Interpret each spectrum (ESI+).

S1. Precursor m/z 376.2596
376.260   100% = precursor
359.251   2%
343.217   3%
303.194   7%
302.187   40% = C19H26O3+•
294.190   3%
293.189   16%
292.201   23% = C16H26N3O2+ (C5H8O lost)
275.177   11%
218.129   5% = C14H18O2+•
209.130   11%
208.143   6% = C11H18N3O+
139.007   3%
126.057   5%
125.095   3% = C8H13O+
125.067   3%
123.080   4%
109.103   3%
109.061   3% = C2H9N2O3+
107.087   3%
99.042   2%
81.070   2% = C6H9+
Best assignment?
[M+H]+ of C21H33N3O3; best candidate, uncertain: CC(C)(C)C(=O)Nc1cc(NC(=O)C(C)(C)C)cc(NC(=O)C(C)(C)C)c1. Likely class: Benzene and substituted derivatives. Observed at 4.5 min.
Ranked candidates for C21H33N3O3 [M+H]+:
- CC(C)(C)C(=O)Nc1cc(NC(=O)C(C)(C)C)cc(NC(=O)C(C)(C)C)c1 (68%)
- other (32%)

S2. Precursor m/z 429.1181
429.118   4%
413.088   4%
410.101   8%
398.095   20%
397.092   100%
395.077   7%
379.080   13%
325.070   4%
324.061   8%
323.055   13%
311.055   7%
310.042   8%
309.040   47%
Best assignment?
Ion formula probably C22H21O9+. Observed at 4.5 min.

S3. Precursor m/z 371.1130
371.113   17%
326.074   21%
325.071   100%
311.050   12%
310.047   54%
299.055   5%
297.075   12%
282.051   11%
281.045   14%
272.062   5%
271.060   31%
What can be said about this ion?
Neutral losses: C2H6O to 325.071. No confident formula. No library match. Observed at 4.6 min.

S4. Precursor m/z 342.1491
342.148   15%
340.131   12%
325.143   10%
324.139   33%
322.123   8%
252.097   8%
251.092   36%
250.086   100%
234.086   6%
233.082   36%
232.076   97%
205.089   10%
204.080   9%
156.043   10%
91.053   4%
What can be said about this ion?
Likely formula C23H19NO2 ([M+H]+, ion C23H20NO2+). Observed at 5.0 min.

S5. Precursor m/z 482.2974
340.317   21%
301.196   18%
300.192   100%
283.266   23%
239.124   12% = C8H19N2O6+
225.160   43% = C12H21N2O2+
223.094   12% = C10H13N3O3+•
209.079   14% = C11H13O4+
198.168   21%
197.165   94%
189.123   11% = C8H17N2O3+
183.112   16% = C9H15N2O2+
177.089   10% = C9H11N3O+•
155.118   43% = C8H15N2O+
139.076   12% = C8H11O2+
137.095   10% = C9H13O+
137.056   13% = C3H9N2O4+
123.080   19%
123.042   19%
109.100   10% = C8H13+
97.065   11% = C6H9O+
84.081   34% = C5H10N+
Identity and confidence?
Likely formula C23H39N5O6 ([M+H]+, ion C23H40N5O6+). Observed at 5.2 min.

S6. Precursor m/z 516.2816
335.179   28%
334.176   100% = C19H26O5+•
259.143   22% = C15H19N2O2+
255.120   10% = C11H17N3O4+•
237.111   9% = C13H17O4+
237.090   13% = C16H13O2+
232.153   7%
231.149   64% = C14H19N2O+
223.106   20% = C11H15N2O3+
197.075   8%
195.099   8%
183.112   10% = C9H15N2O2+
155.119   23%
137.096   10% = C9H13O+
137.057   9%
123.081   13%
123.040   12%
121.100   9% = C9H13+
107.087   8%
99.046   7%
97.065   12% = C6H9O+
84.080   48% = C5H10N+
Which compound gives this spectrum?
Likely formula C26H37N5O6 ([M+H]+, ion C26H38N5O6+). Observed at 5.3 min.

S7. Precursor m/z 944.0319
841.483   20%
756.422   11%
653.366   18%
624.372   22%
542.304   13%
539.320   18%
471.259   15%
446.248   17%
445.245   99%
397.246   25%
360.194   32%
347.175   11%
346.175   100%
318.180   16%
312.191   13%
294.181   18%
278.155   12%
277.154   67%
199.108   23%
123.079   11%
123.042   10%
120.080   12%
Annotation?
Low-mass fragments fit 120.080 C8H10N+. No confident formula. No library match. Observed at 5.5 min.

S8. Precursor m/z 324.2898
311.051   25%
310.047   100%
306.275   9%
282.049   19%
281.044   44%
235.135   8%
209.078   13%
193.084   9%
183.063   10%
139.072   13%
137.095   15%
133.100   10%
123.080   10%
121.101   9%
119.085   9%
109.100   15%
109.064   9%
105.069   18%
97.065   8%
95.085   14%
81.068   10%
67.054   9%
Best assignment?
Ion formula probably C20H38NO2+. Some main peaks are unassigned, so the spectrum may be mixed. Observed at 5.5 min.

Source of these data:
Listed for the study as a whole: Acremonium antarcticum, Acremonium blochii, Acremonium furcatum, Acremonium persicinum
Mass spectrometer: impact HD
Study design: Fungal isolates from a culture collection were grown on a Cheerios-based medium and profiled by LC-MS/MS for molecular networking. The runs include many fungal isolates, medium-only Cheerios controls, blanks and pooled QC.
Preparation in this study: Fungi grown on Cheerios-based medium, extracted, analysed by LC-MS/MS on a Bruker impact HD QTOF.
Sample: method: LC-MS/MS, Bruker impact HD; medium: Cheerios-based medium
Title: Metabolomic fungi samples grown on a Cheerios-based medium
